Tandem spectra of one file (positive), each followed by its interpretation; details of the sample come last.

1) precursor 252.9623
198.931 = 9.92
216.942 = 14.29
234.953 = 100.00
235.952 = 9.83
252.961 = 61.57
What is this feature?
Likely inorganic or metal-containing ion. Retention 2.7 min.

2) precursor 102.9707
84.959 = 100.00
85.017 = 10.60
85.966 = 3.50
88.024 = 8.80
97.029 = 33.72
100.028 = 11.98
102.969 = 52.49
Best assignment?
Likely inorganic or metal-containing ion. A better scan would help confirm this. Retention 2.8 min.

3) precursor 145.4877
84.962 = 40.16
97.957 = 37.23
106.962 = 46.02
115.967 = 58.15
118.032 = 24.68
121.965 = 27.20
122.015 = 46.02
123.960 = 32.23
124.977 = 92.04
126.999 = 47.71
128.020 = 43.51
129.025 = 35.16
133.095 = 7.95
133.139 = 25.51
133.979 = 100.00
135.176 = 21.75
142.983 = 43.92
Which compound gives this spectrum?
Likely inorganic or metal-containing ion. A better scan would help confirm this. Retention 2.9 min.

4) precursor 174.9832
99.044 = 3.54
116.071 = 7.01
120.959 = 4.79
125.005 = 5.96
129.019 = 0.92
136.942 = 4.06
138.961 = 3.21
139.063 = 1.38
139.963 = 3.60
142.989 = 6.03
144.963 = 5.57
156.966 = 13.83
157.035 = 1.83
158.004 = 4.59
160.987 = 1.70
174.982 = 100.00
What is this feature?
Likely inorganic or metal-containing ion. A better scan would help confirm this. Retention 3.0 min.

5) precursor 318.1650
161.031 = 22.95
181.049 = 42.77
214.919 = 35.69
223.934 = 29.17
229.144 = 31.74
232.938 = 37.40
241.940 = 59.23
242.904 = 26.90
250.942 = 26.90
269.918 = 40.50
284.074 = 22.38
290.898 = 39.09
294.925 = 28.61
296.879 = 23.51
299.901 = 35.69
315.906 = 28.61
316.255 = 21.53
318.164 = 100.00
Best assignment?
Best ion formula, uncertain: C16H25NNaO4+. This ion alone may not settle the call. Much of the strong signal is not assigned to this ion. Retention 3.0 min.

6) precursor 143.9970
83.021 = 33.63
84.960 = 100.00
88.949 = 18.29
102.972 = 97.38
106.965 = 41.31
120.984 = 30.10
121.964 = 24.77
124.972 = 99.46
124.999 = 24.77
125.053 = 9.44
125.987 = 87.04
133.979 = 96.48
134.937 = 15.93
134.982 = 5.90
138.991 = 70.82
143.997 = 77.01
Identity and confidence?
Likely inorganic or metal-containing ion. Retention 3.0 min.

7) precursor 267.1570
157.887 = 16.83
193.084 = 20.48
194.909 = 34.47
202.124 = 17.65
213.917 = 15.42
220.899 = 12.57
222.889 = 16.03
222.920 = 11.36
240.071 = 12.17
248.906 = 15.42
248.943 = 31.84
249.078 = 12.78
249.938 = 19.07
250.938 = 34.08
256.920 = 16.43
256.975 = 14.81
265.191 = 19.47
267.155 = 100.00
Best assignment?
Best ion formula, uncertain: C13H24NaO4+. A better scan would help confirm this. Much of the strong signal is not assigned to this ion. Retention 3.0 min.

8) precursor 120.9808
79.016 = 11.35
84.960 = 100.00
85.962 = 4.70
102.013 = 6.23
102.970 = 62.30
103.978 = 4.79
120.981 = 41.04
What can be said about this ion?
Neutral losses: H2O to 102.970, 2 H2O to 84.960. Retention 3.0 min.

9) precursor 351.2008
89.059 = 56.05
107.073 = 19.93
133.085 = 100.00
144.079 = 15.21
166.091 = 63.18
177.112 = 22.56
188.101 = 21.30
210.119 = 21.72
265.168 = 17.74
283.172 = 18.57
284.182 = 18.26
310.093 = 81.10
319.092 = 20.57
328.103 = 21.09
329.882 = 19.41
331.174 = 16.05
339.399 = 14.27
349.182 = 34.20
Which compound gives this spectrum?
Unknown. Retention 3.1 min.

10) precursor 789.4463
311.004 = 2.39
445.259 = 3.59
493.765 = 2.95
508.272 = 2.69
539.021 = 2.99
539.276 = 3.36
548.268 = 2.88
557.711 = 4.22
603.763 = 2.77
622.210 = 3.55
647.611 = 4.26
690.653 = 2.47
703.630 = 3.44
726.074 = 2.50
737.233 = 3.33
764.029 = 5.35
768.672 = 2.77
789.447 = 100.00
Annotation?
Best ion formula, uncertain: C34H70NaO18+. This ion alone may not settle the call. Retention 3.2 min.

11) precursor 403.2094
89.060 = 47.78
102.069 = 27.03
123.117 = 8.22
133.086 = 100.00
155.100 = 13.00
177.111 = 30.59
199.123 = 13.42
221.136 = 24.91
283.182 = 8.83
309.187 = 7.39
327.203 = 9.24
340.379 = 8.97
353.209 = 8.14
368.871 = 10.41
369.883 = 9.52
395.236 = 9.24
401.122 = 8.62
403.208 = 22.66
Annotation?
No confident match or formula. Retention 3.2 min.

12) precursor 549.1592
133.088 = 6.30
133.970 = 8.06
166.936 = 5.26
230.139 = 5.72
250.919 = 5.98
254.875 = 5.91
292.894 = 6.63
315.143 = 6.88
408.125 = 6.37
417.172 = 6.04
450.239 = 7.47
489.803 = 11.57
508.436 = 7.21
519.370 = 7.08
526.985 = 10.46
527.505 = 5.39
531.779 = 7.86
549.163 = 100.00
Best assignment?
Best ion formula, uncertain: C24H30NaO13+. This ion alone may not settle the call. Retention 3.3 min.

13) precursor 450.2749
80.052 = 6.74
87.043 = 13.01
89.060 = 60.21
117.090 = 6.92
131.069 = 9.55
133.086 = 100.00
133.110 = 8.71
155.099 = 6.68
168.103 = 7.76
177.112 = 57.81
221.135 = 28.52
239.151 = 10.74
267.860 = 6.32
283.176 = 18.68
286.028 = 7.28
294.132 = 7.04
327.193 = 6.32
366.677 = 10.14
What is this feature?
Unassigned. Retention 3.4 min.

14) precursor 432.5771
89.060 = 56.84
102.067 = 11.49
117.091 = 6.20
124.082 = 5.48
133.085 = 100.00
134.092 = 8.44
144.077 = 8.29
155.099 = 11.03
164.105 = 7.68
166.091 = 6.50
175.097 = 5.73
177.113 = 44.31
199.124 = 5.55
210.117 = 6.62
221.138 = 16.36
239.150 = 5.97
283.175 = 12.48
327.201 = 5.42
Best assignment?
No confident match or formula. Retention 3.7 min.

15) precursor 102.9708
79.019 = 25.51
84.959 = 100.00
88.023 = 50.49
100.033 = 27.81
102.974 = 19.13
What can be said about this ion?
Likely inorganic or metal-containing ion. A better scan would help confirm this. Retention 4.0 min.

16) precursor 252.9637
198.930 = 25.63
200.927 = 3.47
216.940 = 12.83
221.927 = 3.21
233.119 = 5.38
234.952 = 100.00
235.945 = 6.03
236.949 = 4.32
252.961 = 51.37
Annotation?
Likely inorganic or metal-containing ion. Retention 4.0 min.

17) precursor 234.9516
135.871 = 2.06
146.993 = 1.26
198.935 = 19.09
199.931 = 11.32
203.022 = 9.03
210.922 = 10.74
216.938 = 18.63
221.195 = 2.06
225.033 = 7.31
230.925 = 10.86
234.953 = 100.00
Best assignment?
Likely inorganic or metal-containing ion. A better scan would help confirm this. Retention 4.1 min.

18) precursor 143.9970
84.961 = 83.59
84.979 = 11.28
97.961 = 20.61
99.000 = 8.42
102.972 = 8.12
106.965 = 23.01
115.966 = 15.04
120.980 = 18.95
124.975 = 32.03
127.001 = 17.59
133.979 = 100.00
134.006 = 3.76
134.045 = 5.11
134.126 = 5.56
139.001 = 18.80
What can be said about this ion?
Likely inorganic or metal-containing ion. Retention 4.2 min.

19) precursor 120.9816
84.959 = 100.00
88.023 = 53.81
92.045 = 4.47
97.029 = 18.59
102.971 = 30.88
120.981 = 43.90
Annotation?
Probably not a sample metabolite as such: calcium adduct ion, CaCH5O4+. A better scan would help confirm this. Retention 4.2 min.

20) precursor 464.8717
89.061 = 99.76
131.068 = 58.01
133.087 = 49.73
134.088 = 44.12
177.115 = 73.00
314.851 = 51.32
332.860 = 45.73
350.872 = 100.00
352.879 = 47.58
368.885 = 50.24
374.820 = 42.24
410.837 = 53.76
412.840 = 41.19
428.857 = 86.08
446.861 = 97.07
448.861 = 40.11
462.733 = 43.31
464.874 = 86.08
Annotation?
Neutral losses: H2O to 446.861, 3 H2O to 410.837. Retention 4.2 min.

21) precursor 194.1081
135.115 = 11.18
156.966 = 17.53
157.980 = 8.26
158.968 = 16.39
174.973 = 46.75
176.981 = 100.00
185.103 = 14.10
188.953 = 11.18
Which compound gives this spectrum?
Likely inorganic or metal-containing ion. A better scan would help confirm this. Retention 4.2 min.

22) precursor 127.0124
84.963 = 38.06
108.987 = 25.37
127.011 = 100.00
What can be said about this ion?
Likely inorganic or metal-containing ion. A better scan would help confirm this. Retention 4.3 min.

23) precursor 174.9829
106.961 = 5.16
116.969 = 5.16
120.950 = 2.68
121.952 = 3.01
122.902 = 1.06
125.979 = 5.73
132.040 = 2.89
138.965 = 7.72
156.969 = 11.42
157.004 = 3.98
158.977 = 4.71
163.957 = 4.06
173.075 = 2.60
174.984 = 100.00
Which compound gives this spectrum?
Likely inorganic or metal-containing ion. A better scan would help confirm this. Retention 4.3 min.

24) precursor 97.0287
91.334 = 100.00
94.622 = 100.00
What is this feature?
Best ion formula, uncertain: C5H5O2+. A better scan would help confirm this. Retention 4.6 min.

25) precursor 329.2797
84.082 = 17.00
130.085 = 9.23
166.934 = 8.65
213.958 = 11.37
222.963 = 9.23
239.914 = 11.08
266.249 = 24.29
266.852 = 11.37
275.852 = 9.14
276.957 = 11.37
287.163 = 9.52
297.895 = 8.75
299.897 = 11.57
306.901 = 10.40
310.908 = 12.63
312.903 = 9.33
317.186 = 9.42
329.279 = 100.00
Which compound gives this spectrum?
Ion formula C18H37N2O3+; adduct and structure open. A better scan would help confirm this. Retention 4.6 min.

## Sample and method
Organism or sample type: Homo sapiens
Instrument: maXis
Study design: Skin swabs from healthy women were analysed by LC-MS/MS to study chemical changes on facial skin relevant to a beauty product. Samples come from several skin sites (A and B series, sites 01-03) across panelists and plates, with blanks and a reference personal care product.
This injection: extract: ethanol-water 1:1; material: facial skin swab; clinical group: healthy; method: C18 reverse phase, ESI positive, maXis
Dataset: Shiseido skin samples
Repository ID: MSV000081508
